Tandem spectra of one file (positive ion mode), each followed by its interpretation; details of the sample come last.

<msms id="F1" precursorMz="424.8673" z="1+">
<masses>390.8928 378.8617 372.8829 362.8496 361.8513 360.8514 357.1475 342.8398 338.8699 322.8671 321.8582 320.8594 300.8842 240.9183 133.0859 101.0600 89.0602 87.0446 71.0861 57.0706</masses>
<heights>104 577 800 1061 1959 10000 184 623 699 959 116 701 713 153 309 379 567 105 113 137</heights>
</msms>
Reads as inorganic or metal-containing ion. Retention 51.3 min.

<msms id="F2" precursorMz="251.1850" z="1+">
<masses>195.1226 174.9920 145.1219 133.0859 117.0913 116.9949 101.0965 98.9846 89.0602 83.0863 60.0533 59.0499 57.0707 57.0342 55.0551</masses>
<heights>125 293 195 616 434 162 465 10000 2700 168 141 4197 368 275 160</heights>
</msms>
The ion is C12H27O5+. Much of the strong signal is not assigned to this ion. Retention 51.4 min.

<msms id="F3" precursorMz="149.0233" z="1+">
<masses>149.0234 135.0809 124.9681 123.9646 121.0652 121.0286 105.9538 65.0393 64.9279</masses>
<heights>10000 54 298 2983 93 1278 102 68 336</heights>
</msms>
The ion is C8H5O3+. Retention 51.4 min.

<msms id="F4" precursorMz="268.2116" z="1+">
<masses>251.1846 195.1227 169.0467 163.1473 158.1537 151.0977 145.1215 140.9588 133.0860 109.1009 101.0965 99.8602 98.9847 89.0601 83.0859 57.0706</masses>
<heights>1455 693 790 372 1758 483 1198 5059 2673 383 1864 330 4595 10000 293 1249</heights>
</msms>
Likely Tetraethyleneglycol monobutyl ether, CCCCOCCOCCOCCOCCO or a close isomer (C12H26O5, [M+NH4]+). Class: Organooxygen compounds. Retention 51.4 min.
Chance of each structure for C12H26O5 [M+NH4]+: Tetraethyleneglycol monobutyl ether, CCCCOCCOCCOCCOCCO (0.42); other (0.58)
Assigned peaks: 57.0706 C4H9+; 89.0601 C4H9O2+; 101.0965 C6H13O+; 133.0860 C6H13O3+; 145.1215 C8H17O2+; 151.0977 C6H15O4+; 158.1537 C9H20NO+; 195.1227 C8H19O5+ (C4H11N lost); 251.1846 C12H27O5+ (NH3 lost)

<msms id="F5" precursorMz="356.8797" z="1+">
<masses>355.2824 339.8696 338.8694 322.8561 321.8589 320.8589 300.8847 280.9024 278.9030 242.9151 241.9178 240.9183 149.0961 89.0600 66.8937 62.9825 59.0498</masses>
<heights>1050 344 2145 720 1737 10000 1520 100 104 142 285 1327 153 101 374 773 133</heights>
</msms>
Reads as inorganic or metal-containing ion. Retention 51.4 min.

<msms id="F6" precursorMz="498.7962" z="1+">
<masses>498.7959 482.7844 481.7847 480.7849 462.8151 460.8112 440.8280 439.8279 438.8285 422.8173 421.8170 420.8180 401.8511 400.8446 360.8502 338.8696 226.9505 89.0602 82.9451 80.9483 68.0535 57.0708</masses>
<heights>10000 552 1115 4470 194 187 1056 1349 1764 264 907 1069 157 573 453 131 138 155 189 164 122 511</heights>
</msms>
Reads as inorganic or metal-containing ion. Retention 51.5 min.

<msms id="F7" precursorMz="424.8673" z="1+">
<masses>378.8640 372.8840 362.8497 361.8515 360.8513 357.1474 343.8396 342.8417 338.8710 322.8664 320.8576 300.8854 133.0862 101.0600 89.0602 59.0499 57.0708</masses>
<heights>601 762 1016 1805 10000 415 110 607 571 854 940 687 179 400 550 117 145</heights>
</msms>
Reads as inorganic or metal-containing ion. Retention 51.5 min.

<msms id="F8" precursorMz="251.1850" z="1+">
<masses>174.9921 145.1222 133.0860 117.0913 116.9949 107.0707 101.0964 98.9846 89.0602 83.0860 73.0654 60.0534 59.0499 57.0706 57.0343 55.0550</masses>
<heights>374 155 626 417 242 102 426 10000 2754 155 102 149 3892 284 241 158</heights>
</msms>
The ion is C12H27O5+. Much of the strong signal is not assigned to this ion. Retention 51.6 min.

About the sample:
Organism or sample type: Thalassiosira weissflogii
Instrument: Q Exactive Plus
This injection: treatment: hydrogen peroxide hydrolysis (3% H2O2, 50 C, 8 h); material: mannose-rich polymer (slime)
Title: Cut slime Mannose partlial hydrolysis 1-10dilution LC-MS HILIC Orbitrap pos+neg MSMStop5
Repository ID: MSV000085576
